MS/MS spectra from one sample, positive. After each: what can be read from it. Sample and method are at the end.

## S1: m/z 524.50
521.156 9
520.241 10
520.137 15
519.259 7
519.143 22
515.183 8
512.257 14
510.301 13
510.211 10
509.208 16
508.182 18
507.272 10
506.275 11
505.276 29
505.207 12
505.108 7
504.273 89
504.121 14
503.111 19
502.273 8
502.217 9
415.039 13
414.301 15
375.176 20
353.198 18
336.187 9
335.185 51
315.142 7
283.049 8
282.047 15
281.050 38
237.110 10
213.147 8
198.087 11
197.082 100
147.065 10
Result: Reads as siloxane background ion. This scan alone may not settle the call. RT = 11.0 min

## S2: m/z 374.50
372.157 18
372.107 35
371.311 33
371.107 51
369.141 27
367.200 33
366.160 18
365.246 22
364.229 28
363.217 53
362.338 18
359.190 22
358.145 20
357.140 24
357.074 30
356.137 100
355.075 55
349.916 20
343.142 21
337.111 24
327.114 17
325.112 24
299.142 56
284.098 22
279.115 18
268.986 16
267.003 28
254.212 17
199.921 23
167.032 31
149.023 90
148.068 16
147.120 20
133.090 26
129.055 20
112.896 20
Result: Reads as siloxane background ion. This scan alone may not settle the call. RT = 11.0 min

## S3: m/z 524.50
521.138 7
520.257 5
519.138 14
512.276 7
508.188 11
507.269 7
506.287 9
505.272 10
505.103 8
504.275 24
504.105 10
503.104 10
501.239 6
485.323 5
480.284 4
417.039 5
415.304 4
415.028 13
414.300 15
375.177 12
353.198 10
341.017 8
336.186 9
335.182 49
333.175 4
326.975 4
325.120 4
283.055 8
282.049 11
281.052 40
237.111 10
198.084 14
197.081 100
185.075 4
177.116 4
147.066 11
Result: Reads as siloxane background ion. This scan alone may not settle the call. RT = 11.0 min

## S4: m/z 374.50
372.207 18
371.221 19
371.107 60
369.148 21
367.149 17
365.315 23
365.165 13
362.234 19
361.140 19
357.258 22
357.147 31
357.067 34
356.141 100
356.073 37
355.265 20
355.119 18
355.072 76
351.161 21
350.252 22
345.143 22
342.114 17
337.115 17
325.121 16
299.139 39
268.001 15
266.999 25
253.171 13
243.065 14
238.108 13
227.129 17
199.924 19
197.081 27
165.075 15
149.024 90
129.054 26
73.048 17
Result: Reads as siloxane background ion. This scan alone may not settle the call. RT = 11.0 min

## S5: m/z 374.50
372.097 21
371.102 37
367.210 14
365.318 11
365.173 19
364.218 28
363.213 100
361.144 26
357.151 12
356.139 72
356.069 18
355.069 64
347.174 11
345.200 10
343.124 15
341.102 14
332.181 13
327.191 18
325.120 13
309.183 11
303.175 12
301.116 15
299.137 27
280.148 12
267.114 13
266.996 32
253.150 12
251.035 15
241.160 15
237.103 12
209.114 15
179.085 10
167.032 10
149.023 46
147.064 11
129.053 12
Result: Reads as siloxane background ion. This scan alone may not settle the call. RT = 11.0 min

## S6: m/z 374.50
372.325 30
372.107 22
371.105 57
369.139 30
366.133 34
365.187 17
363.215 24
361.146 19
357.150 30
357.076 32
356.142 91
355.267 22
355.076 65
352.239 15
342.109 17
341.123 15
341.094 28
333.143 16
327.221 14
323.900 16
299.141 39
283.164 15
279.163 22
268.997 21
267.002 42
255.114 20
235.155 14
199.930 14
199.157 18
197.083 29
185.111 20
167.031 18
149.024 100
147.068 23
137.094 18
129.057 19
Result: Reads as siloxane background ion. This scan alone may not settle the call. RT = 11.0 min

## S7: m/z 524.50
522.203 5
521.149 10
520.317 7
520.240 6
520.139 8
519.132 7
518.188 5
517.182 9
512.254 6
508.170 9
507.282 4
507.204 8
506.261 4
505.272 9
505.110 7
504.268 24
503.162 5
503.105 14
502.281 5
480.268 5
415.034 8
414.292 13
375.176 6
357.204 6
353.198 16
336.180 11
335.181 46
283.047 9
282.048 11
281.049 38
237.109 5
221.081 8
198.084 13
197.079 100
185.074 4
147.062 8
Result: Reads as siloxane background ion. This scan alone may not settle the call. RT = 11.0 min

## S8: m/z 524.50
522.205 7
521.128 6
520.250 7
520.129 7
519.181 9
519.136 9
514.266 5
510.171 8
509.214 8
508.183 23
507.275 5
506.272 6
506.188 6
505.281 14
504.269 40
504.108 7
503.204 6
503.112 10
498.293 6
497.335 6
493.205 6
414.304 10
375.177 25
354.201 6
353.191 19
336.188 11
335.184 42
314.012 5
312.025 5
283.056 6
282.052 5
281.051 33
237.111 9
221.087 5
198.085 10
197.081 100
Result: Reads as siloxane background ion. This scan alone may not settle the call. RT = 11.0 min

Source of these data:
Organism: Homo sapiens
MS platform: TripleTOF 5600+
Run details: clinical group: NASH with hepatocellular carcinoma; method: SWATH positive mode; material: serum
Dataset: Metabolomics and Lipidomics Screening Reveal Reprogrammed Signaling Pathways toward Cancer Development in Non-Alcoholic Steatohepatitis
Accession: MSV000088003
